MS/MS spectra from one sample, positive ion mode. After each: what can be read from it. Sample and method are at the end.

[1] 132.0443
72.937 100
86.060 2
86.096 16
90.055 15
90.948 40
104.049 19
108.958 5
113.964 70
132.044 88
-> Precursor loses CO to 104.049. Fragments with one fitting formula: 104.049 C7H6N+. Elutes at 45 s.

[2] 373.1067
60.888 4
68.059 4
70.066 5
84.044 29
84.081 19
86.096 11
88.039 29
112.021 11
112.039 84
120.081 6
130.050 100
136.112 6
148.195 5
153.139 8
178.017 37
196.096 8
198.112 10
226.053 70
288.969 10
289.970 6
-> Fragments with one fitting formula: 153.139 C9H17N2+, 136.112 C9H14N+, 130.050 C5H8NO3+, 120.081 C8H10N+, 112.039 C5H6NO2+, 88.039 C3H6NO2+, 86.096 C5H12N+, 84.081 C5H10N+, 84.044 C4H6NO+. Formula candidates: C15H21N2O7S+ (score 0.21, explains 86%). Elutes at 44 s.

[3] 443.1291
70.029 5 C3H4NO+
70.065 21 C4H8N+
74.061 4 C3H8NO+
85.028 8 C4H5O2+
88.039 21 C3H6NO2+
104.920 4
110.060 100 C6H8NO+
113.023 8 C5H5O3+
116.070 5 C5H10NO2+
130.050 9 C5H8NO3+
158.045 24 C6H8NO4+
162.056 30 C9H8NO2+
166.050 4
190.050 39 C10H8NO3+
204.054 10
207.076 4 C10H11N2O3+
208.061 25 C10H10NO4+
213.123 32 C10H17N2O3+
249.087 5 C12H13N2O4+
267.098 22 C12H15N2O5+
443.133 4 C18H23N2O11+ (precursor)
-> Tentative composition C18H23N2O11+. Estimated probability 0.79. Elutes at 51 s.

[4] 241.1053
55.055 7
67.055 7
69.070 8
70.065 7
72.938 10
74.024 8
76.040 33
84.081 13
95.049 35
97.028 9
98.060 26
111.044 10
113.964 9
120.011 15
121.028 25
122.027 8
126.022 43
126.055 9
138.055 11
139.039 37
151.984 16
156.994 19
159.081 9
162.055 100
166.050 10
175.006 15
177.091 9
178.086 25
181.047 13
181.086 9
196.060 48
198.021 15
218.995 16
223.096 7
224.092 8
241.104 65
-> Fragments with one fitting formula: 139.039 C7H7O3+, 111.044 C6H7O2+, 98.060 C5H8NO+, 97.028 C5H5O2+, 95.049 C6H7O+, 84.081 C5H10N+, 76.040 C2H6NO2+, 74.024 C2H4NO2+, 70.065 C4H8N+, 69.070 C5H9+, 67.055 C5H7+. Elutes at 44 s.

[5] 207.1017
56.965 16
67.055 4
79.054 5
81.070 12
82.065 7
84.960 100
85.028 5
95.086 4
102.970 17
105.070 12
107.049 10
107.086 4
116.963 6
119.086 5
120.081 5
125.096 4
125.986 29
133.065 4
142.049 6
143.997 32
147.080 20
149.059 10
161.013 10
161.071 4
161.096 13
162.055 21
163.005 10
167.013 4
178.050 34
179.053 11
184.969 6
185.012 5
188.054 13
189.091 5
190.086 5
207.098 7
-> Tentative composition C12H15O3+. Some main peaks are unassigned, so the spectrum may be mixed. Elutes at 46 s.

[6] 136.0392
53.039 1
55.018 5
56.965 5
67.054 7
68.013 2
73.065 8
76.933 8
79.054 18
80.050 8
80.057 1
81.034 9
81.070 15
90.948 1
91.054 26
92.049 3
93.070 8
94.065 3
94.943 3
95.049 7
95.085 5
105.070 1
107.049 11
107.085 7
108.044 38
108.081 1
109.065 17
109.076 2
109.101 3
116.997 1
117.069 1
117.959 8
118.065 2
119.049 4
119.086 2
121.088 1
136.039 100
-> Composition C7H6NO2+; not identified further. Elutes at 45 s.

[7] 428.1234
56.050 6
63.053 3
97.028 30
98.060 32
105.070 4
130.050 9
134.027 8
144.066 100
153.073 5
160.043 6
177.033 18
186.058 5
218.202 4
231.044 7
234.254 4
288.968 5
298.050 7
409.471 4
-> Fragments with one fitting formula: 144.066 C6H10NO3+, 130.050 C5H8NO3+, 98.060 C5H8NO+, 97.028 C5H5O2+, 56.050 C3H6N+. Elutes at 48 s.

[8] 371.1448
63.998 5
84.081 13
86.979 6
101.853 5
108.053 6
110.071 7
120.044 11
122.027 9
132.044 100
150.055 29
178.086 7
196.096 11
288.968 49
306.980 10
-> Fragments with one fitting formula: 110.071 C5H8N3+, 84.081 C5H10N+. Elutes at 46 s.

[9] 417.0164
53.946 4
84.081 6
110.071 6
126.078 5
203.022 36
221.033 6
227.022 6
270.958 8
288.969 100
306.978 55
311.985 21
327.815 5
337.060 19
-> Precursor loses SO3 to 337.060. Formula candidates: C13H13N4O8S2+ (score 0.75, explains 87%). The first would be C13H12N4O8S2 as [M+H]+. If C13H13N4O8S2+: peaks explained: 337.060 C13H13N4O5S+, 311.985 C8H10NO8S2+, 288.969 C7H5N4O5S2+, 270.958 C6H7O8S2+, 221.033 C5H9N4O4S+, 110.071 C5H8N3+. Elutes at 47 s.

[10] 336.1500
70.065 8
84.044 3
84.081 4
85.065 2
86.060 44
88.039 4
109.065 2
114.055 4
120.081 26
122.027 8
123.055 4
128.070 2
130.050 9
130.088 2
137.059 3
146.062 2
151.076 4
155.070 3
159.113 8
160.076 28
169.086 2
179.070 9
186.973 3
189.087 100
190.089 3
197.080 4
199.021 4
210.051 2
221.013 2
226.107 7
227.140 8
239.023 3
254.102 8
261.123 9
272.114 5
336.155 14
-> Fragments with one fitting formula: 130.050 C5H8NO3+, 120.081 C8H10N+, 86.060 C4H8NO+, 70.065 C4H8N+. Elutes at 42 s.

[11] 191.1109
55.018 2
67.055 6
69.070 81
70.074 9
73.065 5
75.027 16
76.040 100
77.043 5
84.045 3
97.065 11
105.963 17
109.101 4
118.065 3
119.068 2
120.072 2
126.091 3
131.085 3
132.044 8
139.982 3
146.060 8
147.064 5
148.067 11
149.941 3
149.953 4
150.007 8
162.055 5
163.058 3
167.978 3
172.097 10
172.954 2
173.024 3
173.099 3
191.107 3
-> Fragments with one fitting formula: 73.065 C4H9O+, 69.070 C5H9+. Elutes at 52 s.

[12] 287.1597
72.937 10
84.081 57 C5H10N+
86.096 6 C5H12N+
99.044 12 C5H7O2+
110.096 18 C7H12N+
113.964 28
126.091 24 C7H12NO+
128.070 8 C6H10NO2+
130.086 8 C6H12NO2+
131.974 11
140.107 33 C8H14NO+
150.000 6
158.974 7
162.055 70
164.107 21 C10H14NO+
165.972 7
178.979 7
180.958 9
181.133 10 C10H17N2O+
181.990 7
182.081 15 C9H12NO3+
182.118 6 C10H16NO2+
182.974 4
185.128 20 C9H17N2O2+
198.969 12
199.144 25 C10H19N2O2+
203.139 4
208.005 7
211.107 6 C10H15N2O3+
241.154 23 C12H21N2O3+
242.012 100
245.149 28 C11H21N2O4+
269.148 14
269.951 7
270.006 7
287.163 12 C13H23N2O5+ (precursor)
-> Ion C13H23N2O5+, likely [M+H]+ of C13H22N2O5; structure open. Estimated probability 0.93. Elutes at 52 s.

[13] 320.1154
56.050 10 C3H6N+
74.006 4
79.054 4 C6H7+
81.070 5 C6H9+
84.045 23 C4H6NO+
84.081 25 C5H10N+
88.039 4 C3H6NO2+
93.070 5 C7H9+
97.065 6 C6H9O+
98.060 11 C5H8NO+
107.086 3
112.022 15 C5H6NS+
116.016 3
118.032 19 C4H8NOS+
121.065 4
122.027 29 C3H8NO2S+
125.096 9 C8H13O+
126.091 3
127.075 4 C7H11O2+
130.050 100 C5H8NO3+
139.075 32 C8H11O2+
144.066 6 C6H10NO3+
146.026 5 C5H8NO2S+
147.076 5
153.091 3
155.053 19 C8H11OS+
158.027 67 C6H8NO2S+
162.022 68 C5H8NO3S+
164.038 14 C5H10NO3S+
170.082 5 C8H12NO3+
174.058 4 C7H12NO2S+
188.073 3
213.123 4
216.069 3
227.089 14
284.095 4 C13H18NO4S+
-> Tentative composition C13H22NO6S+. Estimated probability 0.53. Elutes at 46 s.

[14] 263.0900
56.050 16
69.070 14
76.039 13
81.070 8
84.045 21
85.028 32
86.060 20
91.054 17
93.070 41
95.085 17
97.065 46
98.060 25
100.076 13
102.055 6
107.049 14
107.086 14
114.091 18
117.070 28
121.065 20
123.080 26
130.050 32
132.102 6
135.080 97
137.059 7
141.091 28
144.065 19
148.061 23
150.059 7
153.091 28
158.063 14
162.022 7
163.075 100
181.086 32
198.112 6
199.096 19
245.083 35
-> Fragments with one fitting formula: 144.065 C6H10NO3+, 141.091 C8H13O2+, 135.080 C9H11O+, 132.102 C6H14NO2+, 130.050 C5H8NO3+, 123.080 C8H11O+, 121.065 C8H9O+, 117.070 C9H9+, 114.091 C6H12NO+, 107.086 C8H11+, 107.049 C7H7O+, 102.055 C4H8NO2+, 100.076 C5H10NO+, 98.060 C5H8NO+, 97.065 C6H9O+, 95.085 C7H11+, 93.070 C7H9+, 91.054 C7H7+, 86.060 C4H8NO+, 85.028 C4H5O2+, 84.045 C4H6NO+, 81.070 C6H9+, 76.039 C2H6NO2+, 69.070 C5H9+, 56.050 C3H6N+. Elutes at 44 s.

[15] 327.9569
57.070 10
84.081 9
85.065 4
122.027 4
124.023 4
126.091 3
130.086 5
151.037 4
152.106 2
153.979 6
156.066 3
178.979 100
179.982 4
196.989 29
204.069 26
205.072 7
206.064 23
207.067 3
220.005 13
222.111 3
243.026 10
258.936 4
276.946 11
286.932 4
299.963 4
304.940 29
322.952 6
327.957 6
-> Fragments with one fitting formula: 84.081 C5H10N+, 57.070 C4H9+. Elutes at 45 s.

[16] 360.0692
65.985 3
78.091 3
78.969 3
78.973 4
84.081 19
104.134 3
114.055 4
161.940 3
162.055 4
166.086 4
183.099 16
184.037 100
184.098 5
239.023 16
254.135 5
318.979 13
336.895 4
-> Precursor loses C6H8O6 to 184.037. Fragments with one fitting formula: 84.081 C5H10N+. Elutes at 49 s.

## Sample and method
Organism or sample type: Mus musculus
Acquired on: Q Exactive
Health: healthy
Material: serum
Treatment: control (no sleep deprivation)
Extract: methanol-water (4:1)
Method: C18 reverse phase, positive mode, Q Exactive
Strain: C57BL/6N
Title: ONR Primary - plasma
